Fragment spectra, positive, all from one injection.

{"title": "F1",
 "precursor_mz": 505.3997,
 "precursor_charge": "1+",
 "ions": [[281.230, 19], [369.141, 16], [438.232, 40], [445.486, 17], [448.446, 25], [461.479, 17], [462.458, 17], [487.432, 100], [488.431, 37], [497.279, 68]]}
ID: Tentative composition C30H53N2O4+. A better scan would help confirm this. Much of the strong signal is not assigned to this ion. Observed at 14.9 min.

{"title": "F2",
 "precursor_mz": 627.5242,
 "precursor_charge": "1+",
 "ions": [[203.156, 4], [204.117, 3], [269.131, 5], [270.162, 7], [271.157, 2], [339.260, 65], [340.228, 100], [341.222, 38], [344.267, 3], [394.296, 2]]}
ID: Tentative composition C41H69O4+. The selected precursor is its M+2 isotope peak. Observed at 15.2 min.

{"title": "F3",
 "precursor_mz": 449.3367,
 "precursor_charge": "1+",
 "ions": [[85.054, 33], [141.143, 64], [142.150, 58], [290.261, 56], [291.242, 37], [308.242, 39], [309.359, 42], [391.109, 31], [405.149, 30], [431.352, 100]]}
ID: Tentative composition C26H45N2O4+. A better scan would help confirm this. Much of the strong signal is not assigned to this ion. Observed at 14.6 min.

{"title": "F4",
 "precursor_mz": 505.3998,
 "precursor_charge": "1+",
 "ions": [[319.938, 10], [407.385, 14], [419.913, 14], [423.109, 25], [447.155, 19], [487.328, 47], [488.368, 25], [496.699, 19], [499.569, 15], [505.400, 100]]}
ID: Tentative composition C30H53N2O4+. A better scan would help confirm this. Observed at 14.8 min.

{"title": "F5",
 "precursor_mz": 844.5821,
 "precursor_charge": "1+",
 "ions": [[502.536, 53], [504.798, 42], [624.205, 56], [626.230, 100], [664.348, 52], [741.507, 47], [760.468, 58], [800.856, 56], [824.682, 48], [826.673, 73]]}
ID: Tentative composition C49H83NO8P+. Much of the strong signal is not assigned to this ion. Observed at 14.3 min.

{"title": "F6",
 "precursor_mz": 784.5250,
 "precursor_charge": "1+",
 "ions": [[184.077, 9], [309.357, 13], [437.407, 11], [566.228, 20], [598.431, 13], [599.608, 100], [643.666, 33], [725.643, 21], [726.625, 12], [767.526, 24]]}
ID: Tentative composition C48H70N3O6+. Another ion of the same compound would help confirm this. Much of the strong signal is not assigned to this ion. Observed at 14.2 min.

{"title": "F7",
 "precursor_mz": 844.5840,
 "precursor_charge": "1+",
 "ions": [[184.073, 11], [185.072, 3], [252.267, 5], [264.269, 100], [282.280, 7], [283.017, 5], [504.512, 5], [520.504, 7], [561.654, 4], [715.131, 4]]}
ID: Tentatively the lipid PE 44:8 (C49H82NO8P, [M+H]+). A better scan would help confirm this. Confidence 0.68. Observed at 14.5 min.

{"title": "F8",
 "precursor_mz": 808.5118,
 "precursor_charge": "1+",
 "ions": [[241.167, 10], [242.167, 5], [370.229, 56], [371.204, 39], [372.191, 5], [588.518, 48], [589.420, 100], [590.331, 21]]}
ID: Tentative composition C48H69N3NaO6+. The selected precursor is its M+2 isotope peak. Confidence 0.69. Observed at 14.2 min.

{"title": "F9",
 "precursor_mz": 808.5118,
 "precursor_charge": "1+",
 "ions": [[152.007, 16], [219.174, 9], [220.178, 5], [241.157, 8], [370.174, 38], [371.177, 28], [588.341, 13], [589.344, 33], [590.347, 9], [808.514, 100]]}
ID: Tentative composition C48H69N3NaO6+. The selected precursor is its M+2 isotope peak. Confidence 0.61. Observed at 14.2 min.

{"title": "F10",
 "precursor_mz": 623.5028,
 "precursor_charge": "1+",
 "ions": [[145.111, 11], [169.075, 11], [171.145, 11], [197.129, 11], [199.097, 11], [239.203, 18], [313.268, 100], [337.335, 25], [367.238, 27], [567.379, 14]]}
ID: Composition C41H67O4+; not identified further. A better scan would help confirm this. Much of the strong signal is not assigned to this ion. Observed at 14.5 min.

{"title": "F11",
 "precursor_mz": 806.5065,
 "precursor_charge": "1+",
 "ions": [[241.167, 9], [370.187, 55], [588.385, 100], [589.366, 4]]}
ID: Ion C48H69N3NaO6+, likely [M+Na]+ of C48H69N3O6; structure open. Likely class: Benzene and substituted derivatives. A better scan would help confirm this. Confidence 0.75. Observed at 14.2 min.
Candidates for C48H69N3O6 [M+Na]+, with the chance of each: Irganox 3114, CC(C)(C)c1cc(Cn2c(=O)n(Cc3cc(C(C)(C)C)c(O)c(C(C)(C)C)c3)c(=O)n(Cc3cc(C(C)(C)C)c(O)c(C(C)(C)C)c3)c2=O)cc(C(C)(C)C)c1O: 0.30; something else: 0.70

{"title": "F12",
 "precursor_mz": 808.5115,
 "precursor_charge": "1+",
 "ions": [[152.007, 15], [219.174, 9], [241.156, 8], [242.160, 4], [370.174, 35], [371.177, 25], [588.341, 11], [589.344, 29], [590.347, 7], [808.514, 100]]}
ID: Tentative composition C48H69N3NaO6+. The selected precursor is its M+2 isotope peak. Confidence 0.54. Observed at 14.4 min.

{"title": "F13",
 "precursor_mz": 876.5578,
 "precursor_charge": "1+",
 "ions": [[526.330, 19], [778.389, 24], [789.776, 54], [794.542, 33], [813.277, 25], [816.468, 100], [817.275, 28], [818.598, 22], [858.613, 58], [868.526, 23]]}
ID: Tentative composition C45H83NO13P+. Much of the strong signal is not assigned to this ion. Observed at 15.1 min.

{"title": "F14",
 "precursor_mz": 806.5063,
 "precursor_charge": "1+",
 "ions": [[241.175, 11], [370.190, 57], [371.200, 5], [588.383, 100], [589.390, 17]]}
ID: Ion C48H69N3NaO6+, likely [M+Na]+ of C48H69N3O6; structure open. Likely class: Benzene and substituted derivatives. A better scan would help confirm this. Confidence 0.75. Observed at 14.3 min.
Candidates for C48H69N3O6 [M+Na]+, with the chance of each: Irganox 3114, CC(C)(C)c1cc(Cn2c(=O)n(Cc3cc(C(C)(C)C)c(O)c(C(C)(C)C)c3)c(=O)n(Cc3cc(C(C)(C)C)c(O)c(C(C)(C)C)c3)c2=O)cc(C(C)(C)C)c1O: 0.30; something else: 0.70

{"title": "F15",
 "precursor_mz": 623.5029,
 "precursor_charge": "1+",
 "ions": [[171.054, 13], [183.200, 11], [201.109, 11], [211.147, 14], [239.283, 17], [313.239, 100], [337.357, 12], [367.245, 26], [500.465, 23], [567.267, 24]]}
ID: Composition C41H67O4+; not identified further. A better scan would help confirm this. Much of the strong signal is not assigned to this ion. Observed at 14.7 min.

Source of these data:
Organism or sample type: Homo sapiens
MS platform: LTQ Orbitrap Velos
Run details: method: positive ion mode lipidomics, LC-MS/MS; time: 24 h post infection; treatment: Zika virus infection; material: cultured cells (lipid extract); strain: Huh7 cell line
Dataset: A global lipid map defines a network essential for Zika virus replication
Tags: lipidomics, Zika virus
Accession: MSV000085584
